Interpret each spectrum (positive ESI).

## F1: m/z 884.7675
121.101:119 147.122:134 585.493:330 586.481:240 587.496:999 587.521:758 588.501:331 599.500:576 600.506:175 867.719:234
Composition C56H102NO6+; not identified further. This scan alone may not settle the call. Retention 500 s. Collision energy 20.

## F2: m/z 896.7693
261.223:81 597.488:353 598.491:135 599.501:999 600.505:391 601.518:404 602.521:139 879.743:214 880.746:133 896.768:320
Composition C57H102NO6+; not identified further. Retention 500 s. Collision energy 20.

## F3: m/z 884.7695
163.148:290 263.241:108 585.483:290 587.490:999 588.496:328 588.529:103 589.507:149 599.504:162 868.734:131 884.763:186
Composition C56H102NO6+; not identified further. This scan alone may not settle the call. Retention 502 s. Collision energy 20.

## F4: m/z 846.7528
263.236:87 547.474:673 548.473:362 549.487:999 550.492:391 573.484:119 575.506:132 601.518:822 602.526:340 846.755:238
Composition C53H100NO6+; not identified further. This scan alone may not settle the call. Retention 501 s. Collision energy 20.

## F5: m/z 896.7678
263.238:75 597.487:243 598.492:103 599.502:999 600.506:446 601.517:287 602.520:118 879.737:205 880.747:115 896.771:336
Composition C57H102NO6+; not identified further. Retention 498 s. Collision energy 20.

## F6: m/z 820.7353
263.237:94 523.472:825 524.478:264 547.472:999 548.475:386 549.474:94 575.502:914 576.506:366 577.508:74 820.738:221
Composition C51H98NO6+; not identified further. This scan alone may not settle the call. Retention 499 s. Collision energy 20.

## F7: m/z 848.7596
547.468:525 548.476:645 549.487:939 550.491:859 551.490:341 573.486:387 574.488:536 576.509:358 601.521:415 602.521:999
Composition C53H100NO6+; not identified further. What was isolated is the M+2 isotope of that ion. Retention 506 s. Collision energy 20.

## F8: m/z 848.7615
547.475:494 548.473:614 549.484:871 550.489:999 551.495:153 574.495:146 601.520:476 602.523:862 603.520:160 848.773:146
Composition C53H100NO6+; not identified further. Class: Glycerolipids. What was isolated is the M+2 isotope of that ion. Retention 502 s. Collision energy 20.

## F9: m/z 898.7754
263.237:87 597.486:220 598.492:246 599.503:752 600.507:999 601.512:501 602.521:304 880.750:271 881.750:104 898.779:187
Composition C57H102NO6+; not identified further. What was isolated is the M+2 isotope of that ion. Retention 498 s. Collision energy 20.

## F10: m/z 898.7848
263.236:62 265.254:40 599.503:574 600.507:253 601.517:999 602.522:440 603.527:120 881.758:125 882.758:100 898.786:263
Composition C57H104NO6+; not identified further. Retention 509 s. Collision energy 20.

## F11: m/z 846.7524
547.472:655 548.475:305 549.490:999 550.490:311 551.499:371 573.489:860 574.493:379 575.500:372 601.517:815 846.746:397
Composition C53H100NO6+; not identified further. This scan alone may not settle the call. Retention 506 s. Collision energy 20.

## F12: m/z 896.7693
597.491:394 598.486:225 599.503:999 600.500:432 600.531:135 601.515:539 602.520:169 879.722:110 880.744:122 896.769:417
Composition C57H102NO6+; not identified further. This scan alone may not settle the call. Retention 500 s. Collision energy 20.

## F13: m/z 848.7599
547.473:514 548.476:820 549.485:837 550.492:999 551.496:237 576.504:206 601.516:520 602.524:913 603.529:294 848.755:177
Composition C53H100NO6+; not identified further. What was isolated is the M+2 isotope of that ion. Retention 504 s. Collision energy 20.

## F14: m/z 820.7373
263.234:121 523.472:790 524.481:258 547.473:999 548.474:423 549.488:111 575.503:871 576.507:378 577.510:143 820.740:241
Composition C51H98NO6+; not identified further. This scan alone may not settle the call. Retention 502 s. Collision energy 20.

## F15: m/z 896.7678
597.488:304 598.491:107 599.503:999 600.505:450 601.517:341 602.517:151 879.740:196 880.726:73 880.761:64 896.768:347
Composition C57H102NO6+; not identified further. This scan alone may not settle the call. Retention 499 s. Collision energy 20.

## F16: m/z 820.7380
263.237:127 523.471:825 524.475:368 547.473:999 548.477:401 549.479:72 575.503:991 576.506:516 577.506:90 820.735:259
Composition C51H98NO6+; not identified further. This scan alone may not settle the call. Retention 501 s. Collision energy 20.

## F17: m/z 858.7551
339.287:78 559.469:226 560.472:78 561.483:396 562.485:222[C35H64NO4+] 586.475:84 599.517:253 601.514:999[C38H67NO4+•] 602.522:307[C38H68NO4+] 603.533:93
Composition C54H100NO6+; not identified further. Class: Glycerolipids. This scan alone may not settle the call. Retention 499 s. Collision energy 20.

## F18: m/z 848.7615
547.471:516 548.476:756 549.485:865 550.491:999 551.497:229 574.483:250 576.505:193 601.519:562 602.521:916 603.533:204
Composition C53H100NO6+; not identified further. What was isolated is the M+2 isotope of that ion. Retention 503 s. Collision energy 20.

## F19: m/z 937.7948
116.104:369 132.104:999 134.121:292 262.289:277 523.457:630[C36H59O2+] 599.504:599[C34H67N2O6+] 821.745:400[C55H97O4+] 921.770:507[C58H101N2O6+ loss of CH4] 937.788:338
Composition C59H105N2O6+; not identified further. This ion alone may not settle the call. Retention 498 s. Collision energy 20.

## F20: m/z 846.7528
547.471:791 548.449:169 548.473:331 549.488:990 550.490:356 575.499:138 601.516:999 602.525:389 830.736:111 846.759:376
Composition C53H100NO6+; not identified further. This scan alone may not settle the call. Retention 500 s. Collision energy 20.

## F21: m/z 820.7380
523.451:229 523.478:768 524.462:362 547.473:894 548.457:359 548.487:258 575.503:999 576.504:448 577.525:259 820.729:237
Composition C51H98NO6+; not identified further. Retention 504 s. Collision energy 20.

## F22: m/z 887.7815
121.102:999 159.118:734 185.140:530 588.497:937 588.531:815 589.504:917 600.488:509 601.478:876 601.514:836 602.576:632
Composition C55H103N2O6+; not identified further. This ion alone may not settle the call. Retention 506 s. Collision energy 20.

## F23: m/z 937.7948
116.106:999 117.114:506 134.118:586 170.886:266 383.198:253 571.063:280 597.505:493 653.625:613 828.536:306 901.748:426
Composition C59H105N2O6+; not identified further. This ion alone may not settle the call. Retention 499 s. Collision energy 20.

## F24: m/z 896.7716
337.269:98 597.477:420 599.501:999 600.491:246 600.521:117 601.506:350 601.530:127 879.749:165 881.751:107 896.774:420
Composition C57H102NO6+; not identified further. Retention 503 s. Collision energy 20.

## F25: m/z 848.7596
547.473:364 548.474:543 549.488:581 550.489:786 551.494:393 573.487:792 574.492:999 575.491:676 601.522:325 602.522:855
Composition C53H100NO6+; not identified further. What was isolated is the M+2 isotope of that ion. Retention 507 s. Collision energy 20.

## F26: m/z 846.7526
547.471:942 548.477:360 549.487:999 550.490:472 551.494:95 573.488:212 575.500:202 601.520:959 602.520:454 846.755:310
Composition C53H100NO6+; not identified further. This scan alone may not settle the call. Retention 502 s. Collision energy 20.

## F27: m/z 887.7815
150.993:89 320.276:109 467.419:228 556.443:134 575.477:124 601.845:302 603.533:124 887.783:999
Composition C55H103N2O6+; not identified further. This ion alone may not settle the call. Retention 507 s. Collision energy 20.

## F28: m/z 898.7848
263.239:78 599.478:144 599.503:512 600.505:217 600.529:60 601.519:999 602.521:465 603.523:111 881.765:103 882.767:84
Composition C57H104NO6+; not identified further. This scan alone may not settle the call. Retention 508 s. Collision energy 20.

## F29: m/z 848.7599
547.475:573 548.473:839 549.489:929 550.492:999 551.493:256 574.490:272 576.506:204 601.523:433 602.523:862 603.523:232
Composition C53H100NO6+; not identified further. Class: Glycerolipids. What was isolated is the M+2 isotope of that ion. Retention 504 s. Collision energy 20.

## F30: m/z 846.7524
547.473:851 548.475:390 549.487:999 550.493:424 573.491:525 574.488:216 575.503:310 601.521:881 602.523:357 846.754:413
Composition C53H100NO6+; not identified further. Retention 505 s. Collision energy 20.

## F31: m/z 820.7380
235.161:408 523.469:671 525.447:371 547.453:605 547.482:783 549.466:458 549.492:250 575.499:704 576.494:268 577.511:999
Composition C51H98NO6+; not identified further. Retention 505 s. Collision energy 20.

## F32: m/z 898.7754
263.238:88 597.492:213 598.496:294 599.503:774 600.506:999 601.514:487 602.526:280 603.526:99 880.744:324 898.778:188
Composition C57H102NO6+; not identified further. Class: Glycerolipids. What was isolated is the M+2 isotope of that ion. Retention 499 s. Collision energy 20.

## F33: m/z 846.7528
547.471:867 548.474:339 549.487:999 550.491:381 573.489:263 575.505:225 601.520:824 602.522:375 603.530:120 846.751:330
Composition C53H100NO6+; not identified further. Retention 504 s. Collision energy 20.

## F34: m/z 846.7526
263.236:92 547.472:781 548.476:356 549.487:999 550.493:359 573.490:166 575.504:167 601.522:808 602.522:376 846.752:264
Composition C53H100NO6+; not identified further. This scan alone may not settle the call. Retention 502 s. Collision energy 20.

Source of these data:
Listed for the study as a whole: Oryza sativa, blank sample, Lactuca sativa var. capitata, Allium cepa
Acquired on: Waters Xevo G2 Q-Tof
Sample metadata: tissue: caryopsis; organism: Oryza sativa; biomaterial provider: NARO Genebank; bio material: MAFF:JP248317; cultivar: Kinandang Patong
Data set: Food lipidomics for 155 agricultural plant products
